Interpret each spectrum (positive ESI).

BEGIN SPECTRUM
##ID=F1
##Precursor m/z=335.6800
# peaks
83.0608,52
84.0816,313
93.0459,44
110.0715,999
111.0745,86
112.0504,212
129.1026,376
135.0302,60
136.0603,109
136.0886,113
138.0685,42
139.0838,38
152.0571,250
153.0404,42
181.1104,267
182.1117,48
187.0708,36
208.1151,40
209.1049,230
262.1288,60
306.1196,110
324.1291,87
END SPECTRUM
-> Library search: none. No confident formula. By mass alone: 135.0302 C5H3N4O+, 129.1026 C6H13N2O+, 112.0504 C4H6N3O+, 110.0715 C5H8N3+, 83.0608 C4H7N2+. Observed at 25 s.

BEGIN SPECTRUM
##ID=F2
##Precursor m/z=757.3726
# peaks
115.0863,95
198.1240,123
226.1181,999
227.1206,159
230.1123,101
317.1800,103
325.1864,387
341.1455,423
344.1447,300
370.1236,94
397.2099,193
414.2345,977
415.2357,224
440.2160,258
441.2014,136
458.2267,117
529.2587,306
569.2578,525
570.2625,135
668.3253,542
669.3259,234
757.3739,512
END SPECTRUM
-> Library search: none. No confident formula. By mass alone: 115.0863 C5H11N2O+. Observed at 150 s.

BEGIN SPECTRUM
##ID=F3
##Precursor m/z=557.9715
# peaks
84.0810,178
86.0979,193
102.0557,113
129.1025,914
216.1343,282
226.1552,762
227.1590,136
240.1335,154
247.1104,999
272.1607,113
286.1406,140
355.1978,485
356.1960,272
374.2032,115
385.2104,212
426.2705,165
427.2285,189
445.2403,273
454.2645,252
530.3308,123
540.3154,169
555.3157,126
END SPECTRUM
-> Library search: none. No confident formula. By mass alone: 129.1025 C6H13N2O+, 84.0810 C5H10N+. Observed at 199 s.

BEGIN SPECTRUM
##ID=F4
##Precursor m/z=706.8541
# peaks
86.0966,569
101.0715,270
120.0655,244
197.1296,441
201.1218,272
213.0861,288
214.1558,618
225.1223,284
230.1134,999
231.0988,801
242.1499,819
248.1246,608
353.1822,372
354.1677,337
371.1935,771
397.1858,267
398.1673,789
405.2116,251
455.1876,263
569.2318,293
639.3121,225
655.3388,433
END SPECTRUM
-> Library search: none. No confident formula. By mass alone: 120.0655 C4H10NO3+, 86.0966 C5H12N+. Observed at 202 s.

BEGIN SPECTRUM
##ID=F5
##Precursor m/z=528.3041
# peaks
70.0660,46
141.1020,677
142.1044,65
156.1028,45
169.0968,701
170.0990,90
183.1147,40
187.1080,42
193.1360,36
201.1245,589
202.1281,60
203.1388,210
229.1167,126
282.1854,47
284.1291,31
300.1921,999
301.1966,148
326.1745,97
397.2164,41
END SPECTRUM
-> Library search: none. No confident formula. By mass alone: 169.0968 C8H13N2O2+, 141.1020 C7H13N2O+. Observed at 206 s.

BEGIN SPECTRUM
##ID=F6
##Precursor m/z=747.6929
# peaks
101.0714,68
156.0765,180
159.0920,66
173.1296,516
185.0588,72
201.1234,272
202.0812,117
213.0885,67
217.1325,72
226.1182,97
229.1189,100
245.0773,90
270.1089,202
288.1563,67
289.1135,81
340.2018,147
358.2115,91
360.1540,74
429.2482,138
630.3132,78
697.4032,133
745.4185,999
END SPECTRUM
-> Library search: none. No confident formula. By mass alone: 159.0920 C10H11N2+, 156.0765 C6H10N3O2+, 101.0714 C4H9N2O+. Observed at 216 s.

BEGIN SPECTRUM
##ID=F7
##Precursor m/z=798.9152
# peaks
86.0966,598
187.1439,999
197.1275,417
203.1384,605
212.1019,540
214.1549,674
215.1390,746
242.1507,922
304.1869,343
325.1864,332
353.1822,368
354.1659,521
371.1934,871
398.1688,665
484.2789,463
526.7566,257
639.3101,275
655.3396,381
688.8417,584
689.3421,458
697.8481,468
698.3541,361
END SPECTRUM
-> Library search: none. No confident formula. By mass alone: 86.0966 C5H12N+. Observed at 223 s.

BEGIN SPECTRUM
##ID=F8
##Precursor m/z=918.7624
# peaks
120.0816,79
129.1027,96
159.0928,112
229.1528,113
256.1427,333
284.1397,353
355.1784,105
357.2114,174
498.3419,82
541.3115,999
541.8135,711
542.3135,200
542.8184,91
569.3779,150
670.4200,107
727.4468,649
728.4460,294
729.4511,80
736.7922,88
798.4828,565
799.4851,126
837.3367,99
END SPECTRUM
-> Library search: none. No confident formula. By mass alone: 129.1027 C6H13N2O+. Observed at 248 s.

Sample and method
Source: Mus musculus
Acquired on: impact
Method: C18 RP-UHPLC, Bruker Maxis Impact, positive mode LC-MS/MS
